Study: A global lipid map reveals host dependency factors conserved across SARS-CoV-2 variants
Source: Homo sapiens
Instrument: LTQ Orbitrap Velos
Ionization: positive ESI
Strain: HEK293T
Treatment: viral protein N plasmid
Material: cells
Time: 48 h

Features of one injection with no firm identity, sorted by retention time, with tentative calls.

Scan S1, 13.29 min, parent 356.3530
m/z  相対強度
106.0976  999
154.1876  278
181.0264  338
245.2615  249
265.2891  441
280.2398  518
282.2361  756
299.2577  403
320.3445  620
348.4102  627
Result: Tentative composition C22H46NO2+. Some main peaks are unassigned, so the spectrum may be mixed.

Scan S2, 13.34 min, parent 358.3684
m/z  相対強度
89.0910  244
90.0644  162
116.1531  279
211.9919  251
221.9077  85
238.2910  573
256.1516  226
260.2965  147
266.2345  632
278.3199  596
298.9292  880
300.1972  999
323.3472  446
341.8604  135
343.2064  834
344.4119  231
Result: Tentative composition C22H48NO2+.

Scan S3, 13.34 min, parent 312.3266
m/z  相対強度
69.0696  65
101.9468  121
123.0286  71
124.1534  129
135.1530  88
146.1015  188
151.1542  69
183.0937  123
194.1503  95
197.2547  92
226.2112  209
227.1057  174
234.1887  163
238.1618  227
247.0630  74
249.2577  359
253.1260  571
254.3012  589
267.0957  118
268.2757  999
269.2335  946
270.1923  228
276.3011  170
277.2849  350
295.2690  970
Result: Tentative composition C20H42NO+. Some main peaks are unassigned, so the spectrum may be mixed.

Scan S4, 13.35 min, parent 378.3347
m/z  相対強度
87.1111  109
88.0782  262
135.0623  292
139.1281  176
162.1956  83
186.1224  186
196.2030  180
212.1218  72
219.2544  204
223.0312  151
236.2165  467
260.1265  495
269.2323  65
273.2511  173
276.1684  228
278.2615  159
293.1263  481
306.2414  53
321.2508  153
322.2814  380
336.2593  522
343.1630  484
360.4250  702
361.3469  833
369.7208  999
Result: Composition C22H45NNaO2+; not identified further. Another ion of the same compound would help confirm this. Some main peaks are unassigned, so the spectrum may be mixed.

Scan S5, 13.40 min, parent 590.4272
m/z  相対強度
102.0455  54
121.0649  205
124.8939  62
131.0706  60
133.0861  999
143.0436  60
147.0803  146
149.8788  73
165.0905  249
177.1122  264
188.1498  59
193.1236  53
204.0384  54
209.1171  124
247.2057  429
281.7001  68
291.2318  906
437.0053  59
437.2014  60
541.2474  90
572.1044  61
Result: [M+NH4]+ of C31H56O9; a weak lead is CCCCCCCCCc1ccc(OCCOCCOCCOCCOCCOCCOCCOCCO)cc1 or something close to it. Confidence 0.52.
Peaks:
  m/z 121.0649 C8H9O+
  m/z 131.0706 C6H11O3+
  m/z 147.0803 C10H11O+
  m/z 165.0905 C10H13O2+
  m/z 209.1171 C12H17O3+
  m/z 247.2057 C17H27O+
  m/z 291.2318 C19H31O2+
Ranked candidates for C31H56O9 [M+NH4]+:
  CCCCCCCCCc1ccc(OCCOCCOCCOCCOCCOCCOCCOCCO)cc1: 33%
  CCC(C)CCC(CC)c1ccc(OCCOCCOCCOCCOCCOCCOCCOCCO)cc1: 4%
  CCCCCCC(C)(C)c1ccc(OCCOCCOCCOCCOCCOCCOCCOCCO)cc1: 4%
  CCCCC(CCCC)c1ccc(OCCOCCOCCOCCOCCOCCOCCOCCO)cc1: 3%
  none of these: 56%

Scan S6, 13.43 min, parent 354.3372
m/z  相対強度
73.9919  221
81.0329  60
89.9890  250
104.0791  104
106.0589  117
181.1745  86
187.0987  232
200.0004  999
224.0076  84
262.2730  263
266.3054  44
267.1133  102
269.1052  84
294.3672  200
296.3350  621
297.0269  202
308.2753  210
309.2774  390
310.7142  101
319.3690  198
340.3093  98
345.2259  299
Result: Tentative composition C22H44NO2+. A better scan would help confirm this. Some main peaks are unassigned, so the spectrum may be mixed.

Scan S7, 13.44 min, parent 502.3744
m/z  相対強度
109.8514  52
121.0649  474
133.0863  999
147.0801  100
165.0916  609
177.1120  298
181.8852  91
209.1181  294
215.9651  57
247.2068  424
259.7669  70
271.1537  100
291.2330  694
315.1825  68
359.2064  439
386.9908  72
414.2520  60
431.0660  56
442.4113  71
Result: [M+NH4]+ of C27H48O7; a weak lead is CCCCCCCCCc1ccc(OCCOCCOCCOCCOCCOCCO)cc1 or something close to it. Class: Benzene and substituted derivatives. Confidence 0.51.
Peaks:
  m/z 121.0649 C8H9O+
  m/z 147.0801 C10H11O+
  m/z 165.0916 C10H13O2+
  m/z 209.1181 C12H17O3+
  m/z 247.2068 C17H27O+
  m/z 271.1537 C14H23O5+
  m/z 359.2064 C18H31O7+
Ranked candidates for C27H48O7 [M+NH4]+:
  CCCCCCCCCc1ccc(OCCOCCOCCOCCOCCOCCO)cc1: 37%
  CCCCCCC(C)(C)c1ccc(OCCOCCOCCOCCOCCOCCO)cc1: 29%
  CCC(C)CCC(CC)c1ccc(OCCOCCOCCOCCOCCOCCO)cc1: 4%
  none of these: 30%

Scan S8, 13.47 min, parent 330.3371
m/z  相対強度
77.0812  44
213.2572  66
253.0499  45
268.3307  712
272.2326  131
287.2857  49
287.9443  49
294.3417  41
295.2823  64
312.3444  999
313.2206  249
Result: Composition C20H44NO2+; not identified further. A better scan would help confirm this. Some main peaks are unassigned, so the spectrum may be mixed.

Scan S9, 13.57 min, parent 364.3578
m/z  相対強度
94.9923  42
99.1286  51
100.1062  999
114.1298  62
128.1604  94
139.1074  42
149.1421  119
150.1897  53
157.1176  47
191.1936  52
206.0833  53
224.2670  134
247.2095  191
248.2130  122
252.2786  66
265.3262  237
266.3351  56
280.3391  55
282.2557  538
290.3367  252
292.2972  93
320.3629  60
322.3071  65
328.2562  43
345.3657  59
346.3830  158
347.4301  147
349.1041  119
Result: Tentative composition C24H46NO+. A better scan would help confirm this. Some main peaks are unassigned, so the spectrum may be mixed.

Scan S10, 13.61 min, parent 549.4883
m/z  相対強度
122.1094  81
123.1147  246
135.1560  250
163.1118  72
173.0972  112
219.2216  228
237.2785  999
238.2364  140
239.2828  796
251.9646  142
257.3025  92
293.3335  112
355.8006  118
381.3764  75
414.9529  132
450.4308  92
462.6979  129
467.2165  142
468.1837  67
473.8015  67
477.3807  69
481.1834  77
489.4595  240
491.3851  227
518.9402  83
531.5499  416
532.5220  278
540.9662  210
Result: Tentative composition C35H65O4+. A better scan would help confirm this. Some main peaks are unassigned, so the spectrum may be mixed.

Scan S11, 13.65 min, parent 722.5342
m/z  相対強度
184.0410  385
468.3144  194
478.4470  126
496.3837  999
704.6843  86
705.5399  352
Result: Tentative composition C38H77NO9P+. A better scan would help confirm this.

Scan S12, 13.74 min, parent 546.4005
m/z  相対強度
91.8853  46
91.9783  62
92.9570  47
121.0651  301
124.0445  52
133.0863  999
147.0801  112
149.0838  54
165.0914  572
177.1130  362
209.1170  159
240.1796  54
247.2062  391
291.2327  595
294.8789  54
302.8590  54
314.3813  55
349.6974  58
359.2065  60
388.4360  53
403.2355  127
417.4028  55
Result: [M+NH4]+ of C29H52O8; a weak lead is CCCCCCCCCc1ccc(OCCOCCOCCOCCOCCOCCOCCO)cc1 or something close to it. Confidence 0.51.
Peaks:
  m/z 121.0651 C8H9O+
  m/z 147.0801 C10H11O+
  m/z 165.0914 C10H13O2+
  m/z 209.1170 C12H17O3+
  m/z 247.2062 C17H27O+
  m/z 291.2327 C19H31O2+
  m/z 359.2065 C18H31O7+
Ranked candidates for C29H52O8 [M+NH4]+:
  CCCCCCCCCc1ccc(OCCOCCOCCOCCOCCOCCOCCO)cc1: 21%
  CCCCCCC(C)(C)c1ccc(OCCOCCOCCOCCOCCOCCOCCO)cc1: 17%
  none of these: 62%

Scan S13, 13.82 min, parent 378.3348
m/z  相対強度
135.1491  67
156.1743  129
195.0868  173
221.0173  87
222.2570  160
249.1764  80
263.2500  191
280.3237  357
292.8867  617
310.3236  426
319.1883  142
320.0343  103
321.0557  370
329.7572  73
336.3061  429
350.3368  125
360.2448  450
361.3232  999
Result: Composition C22H45NNaO2+; not identified further. Another ion of the same compound would help confirm this. Some main peaks are unassigned, so the spectrum may be mixed.

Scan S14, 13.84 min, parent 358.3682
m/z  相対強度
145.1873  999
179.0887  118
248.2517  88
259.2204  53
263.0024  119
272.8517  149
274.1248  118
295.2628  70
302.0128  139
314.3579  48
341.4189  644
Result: Tentative composition C22H48NO2+. Some main peaks are unassigned, so the spectrum may be mixed.

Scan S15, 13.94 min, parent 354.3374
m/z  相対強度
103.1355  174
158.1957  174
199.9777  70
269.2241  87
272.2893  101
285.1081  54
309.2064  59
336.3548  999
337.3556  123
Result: Composition C22H44NO2+; not identified further. A better scan would help confirm this. Some main peaks are unassigned, so the spectrum may be mixed.

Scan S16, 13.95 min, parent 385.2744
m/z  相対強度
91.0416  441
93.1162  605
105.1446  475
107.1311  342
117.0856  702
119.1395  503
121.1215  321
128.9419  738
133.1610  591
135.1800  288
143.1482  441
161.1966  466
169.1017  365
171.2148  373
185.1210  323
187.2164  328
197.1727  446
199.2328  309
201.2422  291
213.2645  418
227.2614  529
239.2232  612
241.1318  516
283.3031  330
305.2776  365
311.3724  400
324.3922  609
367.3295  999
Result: Tentative composition C25H37O3+. A better scan would help confirm this. Some main peaks are unassigned, so the spectrum may be mixed.

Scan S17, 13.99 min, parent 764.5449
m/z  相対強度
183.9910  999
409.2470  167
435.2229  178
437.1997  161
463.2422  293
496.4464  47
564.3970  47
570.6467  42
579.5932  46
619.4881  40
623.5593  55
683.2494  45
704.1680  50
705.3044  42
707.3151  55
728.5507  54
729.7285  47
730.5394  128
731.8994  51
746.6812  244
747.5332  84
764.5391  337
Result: Tentative composition C40H79NO10P+. A better scan would help confirm this.

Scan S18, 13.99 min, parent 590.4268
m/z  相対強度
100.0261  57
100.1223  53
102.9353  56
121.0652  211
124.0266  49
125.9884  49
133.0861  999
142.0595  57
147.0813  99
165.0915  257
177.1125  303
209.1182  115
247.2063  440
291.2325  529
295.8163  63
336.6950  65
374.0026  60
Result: [M+NH4]+ of C31H56O9; a weak lead is CCCCCCCCCc1ccc(OCCOCCOCCOCCOCCOCCOCCOCCO)cc1 or something close to it. Confidence 0.52.
Peaks:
  m/z 121.0652 C8H9O+
  m/z 147.0813 C10H11O+
  m/z 165.0915 C10H13O2+
  m/z 209.1182 C12H17O3+
  m/z 247.2063 C17H27O+
  m/z 291.2325 C19H31O2+
Ranked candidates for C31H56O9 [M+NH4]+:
  CCCCCCCCCc1ccc(OCCOCCOCCOCCOCCOCCOCCOCCO)cc1: 34%
  CCC(C)CCC(CC)c1ccc(OCCOCCOCCOCCOCCOCCOCCOCCO)cc1: 4%
  CCCCCCC(C)(C)c1ccc(OCCOCCOCCOCCOCCOCCOCCOCCO)cc1: 4%
  CCCCC(CCCC)c1ccc(OCCOCCOCCOCCOCCOCCOCCOCCO)cc1: 3%
  none of these: 55%

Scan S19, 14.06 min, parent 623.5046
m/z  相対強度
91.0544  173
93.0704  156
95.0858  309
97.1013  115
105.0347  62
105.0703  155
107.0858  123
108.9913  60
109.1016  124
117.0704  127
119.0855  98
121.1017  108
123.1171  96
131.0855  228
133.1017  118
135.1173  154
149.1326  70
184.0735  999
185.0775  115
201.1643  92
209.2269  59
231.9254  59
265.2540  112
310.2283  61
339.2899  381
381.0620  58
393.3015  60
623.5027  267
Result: Candidate ion formulas, none certain: C41H67O4+ 0.80. If C41H67O4+: fragments: 393.3015 C24H41O4+, 339.2899 C21H39O3+, 209.2269 C15H29+, 201.1643 C15H21+, 149.1326 C11H17+, 135.1173 C10H15+, 133.1017 C10H13+, 131.0855 C10H11+, 123.1171 C9H15+, 121.1017 C9H13+, 119.0855 C9H11+, 117.0704 C9H9+, 109.1016 C8H13+, 107.0858 C8H11+, 105.0703 C8H9+, 97.1013 C7H13+, 95.0858 C7H11+, 93.0704 C7H9+, 91.0544 C7H7+. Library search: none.
